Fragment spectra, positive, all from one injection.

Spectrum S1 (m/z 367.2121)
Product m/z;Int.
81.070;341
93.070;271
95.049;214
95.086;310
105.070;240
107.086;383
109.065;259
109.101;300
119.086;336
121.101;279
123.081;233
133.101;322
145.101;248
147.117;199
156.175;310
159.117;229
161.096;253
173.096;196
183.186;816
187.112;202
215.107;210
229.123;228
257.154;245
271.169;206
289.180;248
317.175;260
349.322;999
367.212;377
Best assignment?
Tentative composition C20H31O6+. (p = 0.80). tR 9.5 min.
Chance of each structure for C20H30O6 [M+H]+: CC1CCC2(C)C(CC(O)C(O)C23CO3)C1(C)CCC1=CC(=O)OC1O (0.08); CC1CCC2(C)C(CC(O)C(O)C23CO3)C1(C)CCC1=CC(O)OC1=O (0.04); something else (0.88)
Assigned peaks: m/z 81.070 C6H9+; m/z 93.070 C7H9+; m/z 95.049 C6H7O+; m/z 95.086 C7H11+; m/z 105.070 C8H9+; m/z 107.086 C8H11+; m/z 109.065 C7H9O+; m/z 109.101 C8H13+; m/z 119.086 C9H11+; m/z 121.101 C9H13+; m/z 123.081 C8H11O+; m/z 133.101 C10H13+; m/z 145.101 C11H13+; m/z 147.117 C11H15+; m/z 159.117 C12H15+; m/z 161.096 C11H13O+; m/z 173.096 C12H13O+; m/z 187.112 C13H15O+; m/z 257.154 C17H21O2+; m/z 271.169 C18H23O2+ (C2H8O4 lost); m/z 289.180 C18H25O3+ (C2H6O3 lost); m/z 317.175 C19H25O4+ (CH6O2 lost); m/z 367.212 C20H31O6+ (precursor)

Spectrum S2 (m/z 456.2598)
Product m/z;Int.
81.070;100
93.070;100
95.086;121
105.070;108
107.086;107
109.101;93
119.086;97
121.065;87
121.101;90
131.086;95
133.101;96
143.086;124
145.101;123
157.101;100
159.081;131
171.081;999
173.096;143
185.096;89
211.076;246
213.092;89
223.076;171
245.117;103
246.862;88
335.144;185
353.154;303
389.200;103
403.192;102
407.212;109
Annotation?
Ion C23H38NO8+, likely [M+NH4]+ of C23H34O8; structure open. This scan alone may not settle the call. (p = 0.84). tR 9.5 min.
Assigned peaks: m/z 81.070 C6H9+; m/z 93.070 C7H9+; m/z 95.086 C7H11+; m/z 105.070 C8H9+; m/z 107.086 C8H11+; m/z 109.101 C8H13+; m/z 119.086 C9H11+; m/z 121.065 C8H9O+; m/z 121.101 C9H13+; m/z 131.086 C10H11+; m/z 133.101 C10H13+; m/z 143.086 C11H11+; m/z 145.101 C11H13+; m/z 157.101 C12H13+; m/z 159.081 C11H11O+; m/z 171.081 C12H11O+; m/z 173.096 C12H13O+; m/z 185.096 C13H13O+; m/z 211.076 C14H11O2+; m/z 223.076 C15H11O2+; m/z 245.117 C15H17O3+

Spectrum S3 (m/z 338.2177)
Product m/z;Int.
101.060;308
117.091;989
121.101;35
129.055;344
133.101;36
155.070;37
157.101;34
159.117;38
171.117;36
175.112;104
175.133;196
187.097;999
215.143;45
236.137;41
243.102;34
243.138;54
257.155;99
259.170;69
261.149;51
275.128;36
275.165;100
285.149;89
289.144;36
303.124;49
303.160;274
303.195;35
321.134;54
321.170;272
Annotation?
Ion C15H32NO7+, likely [M+NH4]+ of C15H28O7; structure open. (p = 0.89). tR 7.6 min.
Assigned peaks: m/z 101.060 C5H9O2+; m/z 117.091 C6H13O2+; m/z 129.055 C6H9O3+; m/z 175.112 C12H15O+; m/z 175.133 C9H19O3+

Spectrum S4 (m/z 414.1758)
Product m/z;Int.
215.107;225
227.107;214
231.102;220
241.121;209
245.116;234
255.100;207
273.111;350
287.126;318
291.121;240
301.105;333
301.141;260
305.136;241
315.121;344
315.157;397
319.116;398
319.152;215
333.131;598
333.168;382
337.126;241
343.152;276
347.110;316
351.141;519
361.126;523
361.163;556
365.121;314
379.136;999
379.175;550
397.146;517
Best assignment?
Composition C19H28NO9+; not identified further. This scan alone may not settle the call. tR 5.3 min.

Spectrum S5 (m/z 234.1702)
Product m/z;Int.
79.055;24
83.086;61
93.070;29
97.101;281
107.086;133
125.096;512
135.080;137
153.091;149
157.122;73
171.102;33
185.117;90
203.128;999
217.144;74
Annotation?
[M+NH4]+ of C11H20O4; best candidate, uncertain: Dimethyl azelate, COC(=O)CCCCCCCC(=O)OC. Class: Fatty Acyls. (p = 0.52). tR 9.4 min.
Chance of each structure for C11H20O4 [M+NH4]+: Dimethyl azelate, COC(=O)CCCCCCCC(=O)OC (0.52); 10-Methoxy-10-oxodecanoic acid, COC(=O)CCCCCCCCC(=O)O (0.06); something else (0.42)
Assigned peaks: m/z 83.086 C6H11+; m/z 97.101 C7H13+; m/z 107.086 C8H11+; m/z 125.096 C8H13O+; m/z 135.080 C9H11O+ (C2H13NO3 lost); m/z 153.091 C9H13O2+ (C2H11NO2 lost); m/z 157.122 C9H17O2+ (C2H7NO2 lost); m/z 185.117 C10H17O3+ (CH7NO lost); m/z 203.128 C10H19O4+ (CH5N lost); m/z 217.144 C11H21O4+ (NH3 lost)

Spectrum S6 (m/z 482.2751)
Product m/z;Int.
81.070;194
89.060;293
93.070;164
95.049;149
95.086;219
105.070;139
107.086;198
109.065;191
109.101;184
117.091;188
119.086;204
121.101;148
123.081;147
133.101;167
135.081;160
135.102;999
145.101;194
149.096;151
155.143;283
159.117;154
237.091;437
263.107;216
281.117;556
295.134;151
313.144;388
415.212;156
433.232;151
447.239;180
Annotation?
Ion C25H40NO8+, likely [M+NH4]+ of C25H36O8; structure open. This scan alone may not settle the call. (p = 0.84). tR 9.6 min.
Assigned peaks: m/z 81.070 C6H9+; m/z 89.060 C4H9O2+; m/z 93.070 C7H9+; m/z 95.049 C6H7O+; m/z 95.086 C7H11+; m/z 105.070 C8H9+; m/z 107.086 C8H11+; m/z 109.065 C7H9O+; m/z 109.101 C8H13+; m/z 117.091 C6H13O2+; m/z 119.086 C9H11+; m/z 121.101 C9H13+; m/z 123.081 C8H11O+; m/z 133.101 C10H13+; m/z 135.081 C9H11O+; m/z 135.102 C6H15O3+; m/z 145.101 C11H13+; m/z 149.096 C10H13O+; m/z 155.143 C10H19O+; m/z 159.117 C12H15+; m/z 237.091 C16H13O2+; m/z 263.107 C18H15O2+; m/z 415.212 C24H31O6+ (CH9NO2 lost); m/z 447.239 C25H35O7+ (H2O + NH3 lost)

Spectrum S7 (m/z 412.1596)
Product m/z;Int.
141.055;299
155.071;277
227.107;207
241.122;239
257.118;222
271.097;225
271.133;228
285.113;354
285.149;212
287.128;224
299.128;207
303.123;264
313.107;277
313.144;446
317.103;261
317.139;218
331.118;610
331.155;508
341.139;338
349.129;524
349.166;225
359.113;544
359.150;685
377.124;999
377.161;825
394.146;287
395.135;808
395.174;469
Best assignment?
Ion C19H26NO9+, likely [M+NH4]+ of C19H22O9; structure open. (p = 0.86). tR 4.4 min.
Assigned peaks: m/z 141.055 C7H9O3+; m/z 155.071 C8H11O3+; m/z 227.107 C15H15O2+; m/z 241.122 C16H17O2+; m/z 257.118 C16H17O3+; m/z 271.097 C16H15O4+; m/z 271.133 C17H19O3+; m/z 285.113 C17H17O4+; m/z 285.149 C18H21O3+; m/z 287.128 C17H19O4+; m/z 299.128 C18H19O4+; m/z 303.123 C17H19O5+; m/z 313.107 C18H17O5+ (CH9NO4 lost); m/z 317.103 C17H17O6+ (C2H9NO3 lost); m/z 317.139 C18H21O5+ (CH5NO4 lost); m/z 331.118 C18H19O6+ (CH7NO3 lost); m/z 349.129 C18H21O7+ (CH5NO2 lost); m/z 359.113 C19H19O7+ (2 H2O + NH3 lost); m/z 377.124 C19H21O8+ (H2O + NH3 lost); m/z 395.135 C19H23O9+ (NH3 lost)

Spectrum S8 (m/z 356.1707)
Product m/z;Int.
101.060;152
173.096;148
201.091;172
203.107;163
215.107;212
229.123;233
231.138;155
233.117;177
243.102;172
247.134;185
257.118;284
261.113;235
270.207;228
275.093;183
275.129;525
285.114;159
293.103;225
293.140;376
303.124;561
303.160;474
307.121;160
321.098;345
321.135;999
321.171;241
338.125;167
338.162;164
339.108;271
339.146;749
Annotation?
Ion C17H26NO7+, likely [M+NH4]+ of C17H22O7; structure open. tR 4.5 min.

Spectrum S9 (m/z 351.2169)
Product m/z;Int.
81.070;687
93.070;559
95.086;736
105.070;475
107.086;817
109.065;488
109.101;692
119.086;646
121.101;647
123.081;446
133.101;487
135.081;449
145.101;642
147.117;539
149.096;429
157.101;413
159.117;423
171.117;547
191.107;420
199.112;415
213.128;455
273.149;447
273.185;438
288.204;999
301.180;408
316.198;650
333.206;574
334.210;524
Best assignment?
Ion C20H31O5+, likely [M+H]+ of C20H30O5; structure open. (p = 0.81). tR 9.5 min.
Assigned peaks: m/z 81.070 C6H9+; m/z 93.070 C7H9+; m/z 95.086 C7H11+; m/z 105.070 C8H9+; m/z 107.086 C8H11+; m/z 109.065 C7H9O+; m/z 109.101 C8H13+; m/z 119.086 C9H11+; m/z 121.101 C9H13+; m/z 123.081 C8H11O+; m/z 133.101 C10H13+; m/z 135.081 C9H11O+; m/z 145.101 C11H13+; m/z 147.117 C11H15+; m/z 149.096 C10H13O+; m/z 157.101 C12H13+; m/z 159.117 C12H15+; m/z 171.117 C13H15+; m/z 191.107 C12H15O2+; m/z 273.149 C17H21O3+ (C3H10O2 lost); m/z 273.185 C18H25O2+ (C2H6O3 lost); m/z 301.180 C19H25O3+ (CH6O2 lost); m/z 333.206 C20H29O4+ (H2O lost)

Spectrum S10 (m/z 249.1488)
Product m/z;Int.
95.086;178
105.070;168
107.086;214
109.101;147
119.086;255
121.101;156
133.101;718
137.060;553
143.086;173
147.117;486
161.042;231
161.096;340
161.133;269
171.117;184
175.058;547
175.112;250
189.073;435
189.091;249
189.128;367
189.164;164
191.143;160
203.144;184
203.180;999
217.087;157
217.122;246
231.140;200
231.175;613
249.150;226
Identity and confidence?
Composition C15H21O3+; not identified further. (p = 1.00). tR 9.3 min.
Assigned peaks: m/z 95.086 C7H11+; m/z 105.070 C8H9+; m/z 107.086 C8H11+; m/z 109.101 C8H13+; m/z 119.086 C9H11+; m/z 121.101 C9H13+; m/z 133.101 C10H13+; m/z 137.060 C8H9O2+; m/z 143.086 C11H11+; m/z 147.117 C11H15+; m/z 161.096 C11H13O+ (C4H8O2 lost); m/z 161.133 C12H17+ (C3H4O3 lost); m/z 171.117 C13H15+ (C2H6O3 lost); m/z 175.112 C12H15O+ (C3H6O2 lost); m/z 189.091 C12H13O2+ (C3H8O lost); m/z 189.128 C13H17O+ (C2H4O2 lost); m/z 191.143 C13H19O+ (C2H2O2 lost); m/z 203.144 C14H19O+ (CH2O2 lost); m/z 217.122 C14H17O2+ (CH4O lost); m/z 249.150 C15H21O3+ (precursor)

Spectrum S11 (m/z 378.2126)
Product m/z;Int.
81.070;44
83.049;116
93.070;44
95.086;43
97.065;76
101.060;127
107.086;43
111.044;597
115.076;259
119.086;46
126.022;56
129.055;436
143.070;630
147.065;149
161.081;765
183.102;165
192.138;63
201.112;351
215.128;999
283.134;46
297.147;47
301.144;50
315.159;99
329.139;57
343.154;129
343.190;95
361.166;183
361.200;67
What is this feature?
Tentatively 9-[2-(5-carboxypentanoyloxy)ethoxy]-9-oxononanoic acid, O=C(O)CCCCCCCC(=O)OCCOC(=O)CCCCC(=O)O or a related isomer (C17H28O8, [M+NH4]+). (p = 0.50). tR 8.1 min.
Assigned peaks: m/z 81.070 C6H9+; m/z 83.049 C5H7O+; m/z 93.070 C7H9+; m/z 95.086 C7H11+; m/z 97.065 C6H9O+; m/z 101.060 C5H9O2+; m/z 107.086 C8H11+; m/z 111.044 C6H7O2+; m/z 115.076 C6H11O2+; m/z 119.086 C9H11+; m/z 129.055 C6H9O3+; m/z 143.070 C7H11O3+; m/z 147.065 C6H11O4+; m/z 161.081 C7H13O4+; m/z 183.102 C10H15O3+; m/z 192.138 C12H18NO+; m/z 201.112 C10H17O4+; m/z 215.128 C11H19O4+

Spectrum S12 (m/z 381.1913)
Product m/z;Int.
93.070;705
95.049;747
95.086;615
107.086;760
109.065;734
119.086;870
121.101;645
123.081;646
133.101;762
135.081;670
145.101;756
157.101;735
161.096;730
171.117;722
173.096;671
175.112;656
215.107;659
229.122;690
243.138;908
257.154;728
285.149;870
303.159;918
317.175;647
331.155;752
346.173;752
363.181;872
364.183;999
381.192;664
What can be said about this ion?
Ion C20H29O7+, likely [M+H]+ of C20H28O7; structure open. (p = 0.92). tR 7.6 min.
Assigned peaks: m/z 93.070 C7H9+; m/z 95.049 C6H7O+; m/z 95.086 C7H11+; m/z 107.086 C8H11+; m/z 109.065 C7H9O+; m/z 119.086 C9H11+; m/z 121.101 C9H13+; m/z 123.081 C8H11O+; m/z 133.101 C10H13+; m/z 135.081 C9H11O+; m/z 145.101 C11H13+; m/z 157.101 C12H13+; m/z 161.096 C11H13O+; m/z 171.117 C13H15+; m/z 173.096 C12H13O+; m/z 175.112 C12H15O+; m/z 215.107 C14H15O2+; m/z 229.122 C15H17O2+; m/z 243.138 C16H19O2+; m/z 257.154 C17H21O2+; m/z 285.149 C18H21O3+ (C2H8O4 lost); m/z 303.159 C18H23O4+ (C2H6O3 lost); m/z 317.175 C19H25O4+ (CH2O2 + H2O lost); m/z 331.155 C19H23O5+ (CH6O2 lost); m/z 363.181 C20H27O6+ (H2O lost); m/z 381.192 C20H29O7+ (precursor)

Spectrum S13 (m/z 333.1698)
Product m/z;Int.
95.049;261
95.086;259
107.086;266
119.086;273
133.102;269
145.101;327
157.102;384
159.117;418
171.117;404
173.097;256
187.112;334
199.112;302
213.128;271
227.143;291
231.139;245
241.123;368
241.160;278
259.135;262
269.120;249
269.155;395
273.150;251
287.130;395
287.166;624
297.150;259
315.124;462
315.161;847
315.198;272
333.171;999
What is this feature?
Composition C19H25O5+; not identified further. (p = 1.00). tR 0.1 min.
Assigned peaks: m/z 95.049 C6H7O+; m/z 95.086 C7H11+; m/z 107.086 C8H11+; m/z 119.086 C9H11+; m/z 133.102 C10H13+; m/z 145.101 C11H13+; m/z 157.102 C12H13+; m/z 159.117 C12H15+; m/z 171.117 C13H15+; m/z 173.097 C12H13O+; m/z 187.112 C13H15O+; m/z 199.112 C14H15O+; m/z 213.128 C15H17O+; m/z 227.143 C16H19O+; m/z 231.139 C15H19O2+; m/z 241.123 C16H17O2+ (C3H8O3 lost); m/z 297.150 C19H21O3+ (2 H2O lost); m/z 333.171 C19H25O5+ (precursor)

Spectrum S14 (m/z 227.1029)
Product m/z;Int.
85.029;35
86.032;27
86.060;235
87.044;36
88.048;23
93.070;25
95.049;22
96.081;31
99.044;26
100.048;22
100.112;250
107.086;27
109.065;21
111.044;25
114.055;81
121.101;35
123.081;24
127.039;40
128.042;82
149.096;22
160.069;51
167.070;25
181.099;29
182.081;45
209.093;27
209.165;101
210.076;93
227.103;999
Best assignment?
Ion C10H15N2O4+, likely [M+H]+ of C10H14N2O4; structure open. (p = 0.83). tR 0.9 min.
Chance of each structure for C10H14N2O4 [M+H]+: O=C1C2CC(O)CN2C(=O)C2CC(O)CN12 (0.30); O=C1C2C(O)CCN2C(=O)C2CC(O)CN12 (in silico) (0.04); Pelopurin B, O=C1N2CCCC2(O)C(=O)N2CCCC12O (0.03); something else (0.63)
Assigned peaks: m/z 85.029 C4H5O2+; m/z 86.060 C4H8NO+; m/z 87.044 C4H7O2+; m/z 93.070 C7H9+; m/z 95.049 C6H7O+; m/z 96.081 C6H10N+; m/z 99.044 C5H7O2+; m/z 107.086 C8H11+; m/z 109.065 C7H9O+; m/z 111.044 C6H7O2+; m/z 114.055 C5H8NO2+; m/z 121.101 C9H13+; m/z 123.081 C8H11O+; m/z 127.039 C6H7O3+; m/z 167.070 C9H11O3+ (CH4N2O lost); m/z 182.081 C9H12NO3+ (CH3NO lost); m/z 209.093 C10H13N2O3+ (H2O lost); m/z 210.076 C10H12NO4+ (NH3 lost); m/z 227.103 C10H15N2O4+ (precursor)

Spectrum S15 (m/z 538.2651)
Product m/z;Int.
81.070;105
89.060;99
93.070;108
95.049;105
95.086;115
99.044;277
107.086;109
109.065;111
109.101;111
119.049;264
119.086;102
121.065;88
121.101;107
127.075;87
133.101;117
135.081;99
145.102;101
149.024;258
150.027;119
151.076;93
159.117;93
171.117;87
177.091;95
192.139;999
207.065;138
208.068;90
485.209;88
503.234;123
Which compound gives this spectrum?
Tentative composition C27H40NO10+. (p = 0.88). tR 8.0 min.
Assigned peaks: m/z 81.070 C6H9+; m/z 89.060 C4H9O2+; m/z 93.070 C7H9+; m/z 95.049 C6H7O+; m/z 95.086 C7H11+; m/z 99.044 C5H7O2+; m/z 107.086 C8H11+; m/z 109.065 C7H9O+; m/z 109.101 C8H13+; m/z 119.049 C8H7O+; m/z 119.086 C9H11+; m/z 121.065 C8H9O+; m/z 121.101 C9H13+; m/z 127.075 C7H11O2+; m/z 133.101 C10H13+; m/z 135.081 C9H11O+; m/z 145.102 C11H13+; m/z 149.024 C8H5O3+; m/z 151.076 C9H11O2+; m/z 159.117 C12H15+; m/z 171.117 C13H15+; m/z 177.091 C11H13O2+; m/z 192.139 C12H18NO+; m/z 207.065 C11H11O4+

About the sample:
Source given for the study: environmental samples
MS platform: Q Exactive
Study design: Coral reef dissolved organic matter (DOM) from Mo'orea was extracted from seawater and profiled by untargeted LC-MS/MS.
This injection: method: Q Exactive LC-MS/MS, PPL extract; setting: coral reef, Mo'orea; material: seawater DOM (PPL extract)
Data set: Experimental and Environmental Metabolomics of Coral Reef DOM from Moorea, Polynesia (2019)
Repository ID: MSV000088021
